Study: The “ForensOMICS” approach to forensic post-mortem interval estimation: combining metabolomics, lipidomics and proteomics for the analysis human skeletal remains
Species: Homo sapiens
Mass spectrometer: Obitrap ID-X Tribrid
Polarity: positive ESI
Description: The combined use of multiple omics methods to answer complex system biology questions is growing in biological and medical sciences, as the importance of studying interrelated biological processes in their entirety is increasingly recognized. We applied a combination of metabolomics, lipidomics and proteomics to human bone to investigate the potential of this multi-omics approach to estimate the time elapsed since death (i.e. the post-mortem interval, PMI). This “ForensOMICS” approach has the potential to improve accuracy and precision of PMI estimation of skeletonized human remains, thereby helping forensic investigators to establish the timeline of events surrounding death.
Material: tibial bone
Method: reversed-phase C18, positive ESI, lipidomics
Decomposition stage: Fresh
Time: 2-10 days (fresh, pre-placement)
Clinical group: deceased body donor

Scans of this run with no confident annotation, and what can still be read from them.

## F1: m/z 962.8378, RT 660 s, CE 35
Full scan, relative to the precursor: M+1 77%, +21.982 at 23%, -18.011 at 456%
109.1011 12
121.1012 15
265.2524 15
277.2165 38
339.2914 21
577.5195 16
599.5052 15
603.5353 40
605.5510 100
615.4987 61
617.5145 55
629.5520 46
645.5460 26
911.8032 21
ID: Best ion formula, uncertain: C59H112NO8+. Class: Glycerolipids. Confidence 0.86.
Fragment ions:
- 109.1011: C8H13+
- 121.1012: C9H13+
- 265.2524: C18H33O+
- 277.2165: C18H29O2+
- 339.2914: C24H37N+•
- 577.5195: C37H69O4+
- 603.5353: C39H71O4+
- 605.5510: C39H73O4+
- 617.5145: C39H69O5+
- 629.5520: C41H73O4+
- 645.5460: C41H73O5+

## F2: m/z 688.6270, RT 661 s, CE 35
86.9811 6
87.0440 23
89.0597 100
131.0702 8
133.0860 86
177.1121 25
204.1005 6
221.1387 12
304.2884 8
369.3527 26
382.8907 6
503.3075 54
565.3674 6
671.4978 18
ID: Small ions: 131.0702 C6H11O3+, 89.0597 C4H9O2+, 87.0440 C4H7O2+. No formula scored well. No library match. The spectrum may be mixed.

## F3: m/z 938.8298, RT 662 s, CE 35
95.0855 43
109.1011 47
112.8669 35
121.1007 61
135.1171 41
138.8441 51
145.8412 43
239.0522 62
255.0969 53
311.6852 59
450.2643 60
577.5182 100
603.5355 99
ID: Best ion formula, uncertain: C57H110NO8+. The spectrum may be mixed.

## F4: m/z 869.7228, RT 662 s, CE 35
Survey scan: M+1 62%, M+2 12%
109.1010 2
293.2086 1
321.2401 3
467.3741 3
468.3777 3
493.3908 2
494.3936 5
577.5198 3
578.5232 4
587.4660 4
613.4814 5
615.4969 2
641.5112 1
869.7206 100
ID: Best ion formula, uncertain: C53H98NaO7+.
Fragment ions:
- 109.1010: C8H13+
- 293.2086: C16H30NaO3+
- 321.2401: C18H34NaO3+
- 467.3741: C28H51O5+
- 577.5198: C37H69O4+
- 613.4814: C37H66NaO5+
- 641.5112: C39H70NaO5+
- 869.7206: C53H98NaO7+ (precursor)

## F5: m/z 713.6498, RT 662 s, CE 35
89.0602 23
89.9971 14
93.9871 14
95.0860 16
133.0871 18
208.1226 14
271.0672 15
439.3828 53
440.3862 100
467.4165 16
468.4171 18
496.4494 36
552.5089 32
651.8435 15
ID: Best ion formula, uncertain: C43H86NO6+. The selected precursor is its M+1 isotope peak. The spectrum may be mixed.

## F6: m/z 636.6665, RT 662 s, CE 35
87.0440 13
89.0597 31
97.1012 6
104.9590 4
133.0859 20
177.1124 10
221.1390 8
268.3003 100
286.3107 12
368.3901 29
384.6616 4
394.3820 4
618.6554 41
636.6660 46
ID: Ion C42H86NO2+, likely [M+H]+ of C42H85NO2; structure open. Confidence 0.71. The spectrum may be mixed.
Fragment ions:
- 87.0440: C4H7O2+
- 97.1012: C7H13+
- 268.3003: C18H38N+
- 286.3107: C18H40NO+
- 618.6554: C42H84NO+ (loss of H2O)
- 636.6660: C42H86NO2+ (precursor)
Chance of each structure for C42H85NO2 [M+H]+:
- N-[(2S,3R)-3-hydroxyoctadecan-2-yl]tetracosanamide, CCCCCCCCCCCCCCCCCCCCCCCC(=O)NC(C)C(O)CCCCCCCCCCCCCCC (0.30)
- N-(1-hydroxyoctadecan-2-yl)tetracosanamide, CCCCCCCCCCCCCCCCCCCCCCCC(=O)NC(CO)CCCCCCCCCCCCCCCC (0.05)
- none of these (0.65)

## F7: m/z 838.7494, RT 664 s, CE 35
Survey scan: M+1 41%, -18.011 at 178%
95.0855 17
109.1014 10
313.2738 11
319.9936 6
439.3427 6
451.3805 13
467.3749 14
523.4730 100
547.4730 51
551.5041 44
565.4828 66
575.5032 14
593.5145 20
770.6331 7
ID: Best ion formula, uncertain: C51H100NO7+.
Fragment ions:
- 95.0855: C7H11+
- 109.1014: C8H13+
- 313.2738: C19H37O3+
- 439.3427: C26H47O5+
- 451.3805: C31H49NO+•
- 523.4730: C33H63O4+
- 551.5041: C35H67O4+
- 565.4828: C35H65O5+
- 593.5145: C37H69O5+

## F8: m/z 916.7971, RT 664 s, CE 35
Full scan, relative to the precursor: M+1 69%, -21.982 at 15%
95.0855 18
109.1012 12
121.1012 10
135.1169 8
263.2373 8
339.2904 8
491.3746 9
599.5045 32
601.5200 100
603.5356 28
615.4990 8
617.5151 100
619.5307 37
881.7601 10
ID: Best ion formula, uncertain: C57H106NO7+.
Fragment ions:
- 95.0855: C7H11+
- 109.1012: C8H13+
- 121.1012: C9H13+
- 135.1169: C10H15+
- 263.2373: C18H31O+
- 339.2904: C21H39O3+
- 491.3746: C30H51O5+
- 599.5045: C39H67O4+
- 601.5200: C39H69O4+
- 603.5356: C39H71O4+
- 615.4990: C39H67O5+
- 617.5151: C39H69O5+
- 619.5307: C39H71O5+
- 881.7601: C57H101O6+ (loss of H2O + NH3)

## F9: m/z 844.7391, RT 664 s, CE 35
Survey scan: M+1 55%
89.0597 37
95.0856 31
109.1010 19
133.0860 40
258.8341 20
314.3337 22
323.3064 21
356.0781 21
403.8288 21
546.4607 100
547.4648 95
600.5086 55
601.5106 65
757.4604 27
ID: Best ion formula, uncertain: C53H98NO6+.

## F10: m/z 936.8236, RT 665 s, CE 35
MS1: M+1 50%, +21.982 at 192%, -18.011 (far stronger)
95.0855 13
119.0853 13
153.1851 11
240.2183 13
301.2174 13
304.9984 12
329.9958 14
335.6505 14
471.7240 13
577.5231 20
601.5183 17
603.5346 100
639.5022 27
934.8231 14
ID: Best ion formula, uncertain: C57H110NO8+. This scan alone may not settle the call.

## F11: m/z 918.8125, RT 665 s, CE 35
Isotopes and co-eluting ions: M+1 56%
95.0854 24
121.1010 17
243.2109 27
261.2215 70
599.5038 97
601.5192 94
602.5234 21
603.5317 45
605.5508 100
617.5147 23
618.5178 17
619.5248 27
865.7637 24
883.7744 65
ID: Best ion formula, uncertain: C57H108NO7+.
Fragment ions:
- 95.0854: C7H11+
- 121.1010: C9H13+
- 243.2109: C18H27+
- 261.2215: C18H29O+
- 601.5192: C39H69O4+
- 605.5508: C39H73O4+
- 617.5147: C39H69O5+
- 865.7637: C57H101O5+ (loss of 2 H2O + NH3)
- 883.7744: C57H103O6+ (loss of H2O + NH3)

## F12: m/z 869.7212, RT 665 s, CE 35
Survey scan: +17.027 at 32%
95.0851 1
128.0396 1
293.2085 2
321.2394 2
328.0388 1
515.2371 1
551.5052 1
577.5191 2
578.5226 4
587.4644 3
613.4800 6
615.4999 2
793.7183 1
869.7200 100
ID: Best ion formula, uncertain: C53H98NaO7+.
Fragment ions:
- 95.0851: C7H11+
- 293.2085: C16H30NaO3+
- 321.2394: C18H34NaO3+
- 551.5052: C35H67O4+
- 577.5191: C37H69O4+
- 587.4644: C35H64NaO5+
- 613.4800: C37H66NaO5+
- 615.4999: C39H67O5+
- 869.7200: C53H98NaO7+ (precursor)

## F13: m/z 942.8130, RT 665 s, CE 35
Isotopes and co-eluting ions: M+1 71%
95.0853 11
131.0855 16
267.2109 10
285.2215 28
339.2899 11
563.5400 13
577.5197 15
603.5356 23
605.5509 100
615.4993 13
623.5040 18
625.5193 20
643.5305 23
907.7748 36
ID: Best ion formula, uncertain: C59H108NO7+.
Fragment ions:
- 95.0853: C7H11+
- 131.0855: C10H11+
- 267.2109: C20H27+
- 285.2215: C20H29O+
- 339.2899: C21H39O3+
- 563.5400: C37H71O3+
- 577.5197: C37H69O4+
- 603.5356: C39H71O4+
- 605.5509: C39H73O4+
- 615.4993: C39H67O5+
- 625.5193: C41H69O4+
- 643.5305: C41H71O5+
- 907.7748: C59H103O6+ (loss of H2O + NH3)

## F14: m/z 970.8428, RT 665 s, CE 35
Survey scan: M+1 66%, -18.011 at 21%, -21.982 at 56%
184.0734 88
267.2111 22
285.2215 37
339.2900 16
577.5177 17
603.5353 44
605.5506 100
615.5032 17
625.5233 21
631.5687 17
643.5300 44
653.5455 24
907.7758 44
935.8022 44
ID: Losses from the precursor: H2O + NH3 to 935.8022. No formula scored well. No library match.

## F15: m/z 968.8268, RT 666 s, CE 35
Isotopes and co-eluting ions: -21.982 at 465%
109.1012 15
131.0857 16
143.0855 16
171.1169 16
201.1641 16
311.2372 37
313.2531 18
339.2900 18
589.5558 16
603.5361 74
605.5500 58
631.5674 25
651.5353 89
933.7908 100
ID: Best ion formula, uncertain: C59H111NNaO7+. Another ion of the same compound would help confirm this. Confidence 0.84.
Fragment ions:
- 109.1012: C8H13+
- 131.0857: C10H11+
- 143.0855: C11H11+
- 171.1169: C13H15+
- 201.1641: C15H21+
- 311.2372: C22H31O+
- 313.2531: C22H33O+
- 339.2900: C21H39O3+
- 589.5558: C39H73O3+
- 603.5361: C39H71O4+
- 631.5674: C41H75O4+

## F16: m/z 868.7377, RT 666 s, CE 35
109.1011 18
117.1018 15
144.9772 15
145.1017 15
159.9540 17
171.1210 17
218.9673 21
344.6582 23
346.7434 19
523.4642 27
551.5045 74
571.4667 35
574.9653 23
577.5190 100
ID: Best ion formula, uncertain: C55H98NO6+.
Fragment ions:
- 109.1011: C8H13+
- 144.9772: C4HO6+
- 145.1017: C11H13+
- 551.5045: C35H67O4+
- 577.5190: C37H69O4+

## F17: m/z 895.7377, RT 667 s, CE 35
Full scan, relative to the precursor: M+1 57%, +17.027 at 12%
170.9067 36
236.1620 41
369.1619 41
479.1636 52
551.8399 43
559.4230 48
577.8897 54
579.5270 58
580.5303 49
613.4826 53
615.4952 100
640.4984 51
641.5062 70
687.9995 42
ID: Best ion formula, uncertain: C55H100NaO7+. This scan alone may not settle the call.

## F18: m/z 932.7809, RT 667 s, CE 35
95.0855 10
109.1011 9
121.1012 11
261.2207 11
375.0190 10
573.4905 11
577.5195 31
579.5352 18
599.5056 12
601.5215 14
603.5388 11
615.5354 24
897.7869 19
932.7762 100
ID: Small ions: 121.1012 C9H13+, 109.1011 C8H13+, 95.0855 C7H11+. No formula scored well. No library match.

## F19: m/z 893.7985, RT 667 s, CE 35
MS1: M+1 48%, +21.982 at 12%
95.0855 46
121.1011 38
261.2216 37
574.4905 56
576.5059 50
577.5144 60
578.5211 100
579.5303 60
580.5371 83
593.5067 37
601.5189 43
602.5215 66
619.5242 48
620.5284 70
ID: Best ion formula, uncertain: C55H106NO7+. The selected precursor is its M+1 isotope peak.

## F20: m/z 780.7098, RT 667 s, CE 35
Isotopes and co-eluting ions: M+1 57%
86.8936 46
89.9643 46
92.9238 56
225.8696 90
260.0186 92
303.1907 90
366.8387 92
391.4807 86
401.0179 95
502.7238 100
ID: Best ion formula, uncertain: C48H94NO6+. This scan alone may not settle the call. Some main peaks are unassigned, so the spectrum may be mixed.

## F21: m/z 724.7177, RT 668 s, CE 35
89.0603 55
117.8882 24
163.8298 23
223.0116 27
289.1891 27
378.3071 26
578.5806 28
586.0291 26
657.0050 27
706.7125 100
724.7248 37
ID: Best ion formula, uncertain: C46H94NO4+. This scan alone may not settle the call. Some main peaks are unassigned, so the spectrum may be mixed.

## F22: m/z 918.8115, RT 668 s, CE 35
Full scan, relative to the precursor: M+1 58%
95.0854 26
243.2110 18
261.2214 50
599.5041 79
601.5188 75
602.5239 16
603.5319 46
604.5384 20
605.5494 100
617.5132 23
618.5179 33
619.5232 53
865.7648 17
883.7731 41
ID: Best ion formula, uncertain: C57H108NO7+.
Fragment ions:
- 95.0854: C7H11+
- 243.2110: C18H27+
- 261.2214: C18H29O+
- 601.5188: C39H69O4+
- 605.5494: C39H73O4+
- 617.5132: C39H69O5+
- 865.7648: C57H101O5+ (loss of 2 H2O + NH3)
- 883.7731: C57H103O6+ (loss of H2O + NH3)

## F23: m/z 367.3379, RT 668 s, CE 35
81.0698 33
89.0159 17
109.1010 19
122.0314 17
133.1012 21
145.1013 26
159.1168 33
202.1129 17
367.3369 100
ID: [M+H-2H2O]+ of C27H46O2; a weak lead is 4beta-hydroxy-cholesterol (LMST01010014), CC(C)CCCC(C)C1CCC2C3CC=C4C(O)C(O)CCC4(C)C3CCC12C or something close to it. Confidence 0.57.
Fragment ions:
- 81.0698: C6H9+
- 109.1010: C8H13+
- 145.1013: C11H13+
- 159.1168: C12H15+
- 367.3369: C27H43+ (precursor)
Chance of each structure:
- 7alpha-Hydroxycholesterol, CC(C)CCCC(C)C1CCC2C3C(O)C=C4CC(O)CCC4(C)C3CCC12C as [M+H-2H2O]+ (0.24)
- 4beta-hydroxy-cholesterol (LMST01010014), CC(C)CCCC(C)C1CCC2C3CC=C4C(O)C(O)CCC4(C)C3CCC12C as [M+H-2H2O]+ (0.11)
- CC(C)CCCC(C)C1CCC2C3=CC=C4C=CCCC4(C)C3CCC21C as [M+H]+ (0.08)
- 20S-Hydroxycholesterol, CC(C)CCCC(C)(O)C1CCC2C3CC=C4CC(O)CCC4(C)C3CCC21C as [M+H-2H2O]+ (0.06)
- CC(C)CCCC(C)C1CCC2(O)C3CC=C4CC(O)CCC4(C)C3CCC12C as [M+H-2H2O]+ (0.05)
- none of these (0.46)

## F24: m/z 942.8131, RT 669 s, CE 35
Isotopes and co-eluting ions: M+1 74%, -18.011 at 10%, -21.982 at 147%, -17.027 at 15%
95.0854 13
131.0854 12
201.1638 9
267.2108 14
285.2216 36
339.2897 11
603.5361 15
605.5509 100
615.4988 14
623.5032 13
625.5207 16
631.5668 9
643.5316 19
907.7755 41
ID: Best ion formula, uncertain: C59H108NO7+.
Fragment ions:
- 95.0854: C7H11+
- 131.0854: C10H11+
- 201.1638: C15H21+
- 267.2108: C20H27+
- 285.2216: C20H29O+
- 339.2897: C21H39O3+
- 603.5361: C39H71O4+
- 605.5509: C39H73O4+
- 615.4988: C39H67O5+
- 625.5207: C41H69O4+
- 631.5668: C41H75O4+
- 643.5316: C41H71O5+
- 907.7755: C59H103O6+ (loss of H2O + NH3)

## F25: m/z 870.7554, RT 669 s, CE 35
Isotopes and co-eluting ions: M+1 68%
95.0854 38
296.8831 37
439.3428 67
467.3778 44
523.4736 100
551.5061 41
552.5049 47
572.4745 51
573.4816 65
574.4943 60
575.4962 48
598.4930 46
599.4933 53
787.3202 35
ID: The ion is C55H100NO6+.

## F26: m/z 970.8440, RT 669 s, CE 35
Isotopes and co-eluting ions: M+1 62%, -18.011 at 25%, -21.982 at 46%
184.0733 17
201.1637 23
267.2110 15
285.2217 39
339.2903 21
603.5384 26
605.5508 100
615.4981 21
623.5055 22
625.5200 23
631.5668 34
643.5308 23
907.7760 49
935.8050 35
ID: Losses from the precursor: H2O + NH3 to 935.8050. No formula scored well. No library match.

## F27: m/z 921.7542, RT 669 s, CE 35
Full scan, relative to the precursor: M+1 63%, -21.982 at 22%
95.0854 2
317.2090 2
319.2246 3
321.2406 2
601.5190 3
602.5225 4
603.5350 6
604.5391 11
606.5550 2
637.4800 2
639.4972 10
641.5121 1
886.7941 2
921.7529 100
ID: Best ion formula, uncertain: C57H102NaO7+.
Fragment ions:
- 95.0854: C7H11+
- 317.2090: C18H30NaO3+
- 319.2246: C18H32NaO3+
- 321.2406: C18H34NaO3+
- 601.5190: C39H69O4+
- 603.5350: C39H71O4+
- 637.4800: C39H66NaO5+
- 921.7529: C57H102NaO7+ (precursor)

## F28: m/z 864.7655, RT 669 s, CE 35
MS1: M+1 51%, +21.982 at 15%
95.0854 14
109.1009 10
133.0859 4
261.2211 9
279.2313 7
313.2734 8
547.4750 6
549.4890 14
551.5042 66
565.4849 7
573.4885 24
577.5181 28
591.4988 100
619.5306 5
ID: Best ion formula, uncertain: C53H102NO7+.
Fragment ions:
- 95.0854: C7H11+
- 109.1009: C8H13+
- 261.2211: C18H29O+
- 279.2313: C18H31O2+
- 313.2734: C19H37O3+
- 549.4890: C35H65O4+
- 551.5042: C35H67O4+
- 577.5181: C37H69O4+
- 591.4988: C37H67O5+
- 619.5306: C39H71O5+

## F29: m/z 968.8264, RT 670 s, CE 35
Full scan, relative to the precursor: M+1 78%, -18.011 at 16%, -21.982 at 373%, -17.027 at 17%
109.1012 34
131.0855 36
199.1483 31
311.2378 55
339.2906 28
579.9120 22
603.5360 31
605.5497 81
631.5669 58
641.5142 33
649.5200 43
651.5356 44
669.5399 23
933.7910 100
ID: Best ion formula, uncertain: C59H111NNaO7+. Another ion of the same compound would help confirm this. Confidence 0.79.
Fragment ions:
- 109.1012: C8H13+
- 131.0855: C10H11+
- 199.1483: C15H19+
- 311.2378: C22H31O+
- 339.2906: C21H39O3+
- 603.5360: C39H71O4+
- 631.5669: C41H75O4+
